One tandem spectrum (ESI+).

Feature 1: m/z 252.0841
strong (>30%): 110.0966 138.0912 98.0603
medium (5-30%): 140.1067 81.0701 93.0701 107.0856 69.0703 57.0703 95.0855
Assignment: Low-mass fragments fit 110.0966 C7H12N+, 98.0603 C5H8NO+, 95.0855 C7H11+, 93.0701 C7H9+, 81.0701 C6H9+, 69.0703 C5H9+, 57.0703 C4H9+. Eluted at 4.7 min.

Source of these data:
Source given for the study: environmental samples
MS platform: Q Exactive HF
Preparation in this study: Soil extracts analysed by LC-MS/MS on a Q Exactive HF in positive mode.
Method: positive mode LC-MS/MS, Q Exactive HF
Material: forest soil
Setting: forest
Title: Tuebingen Forest Soil Meta-Metabolome
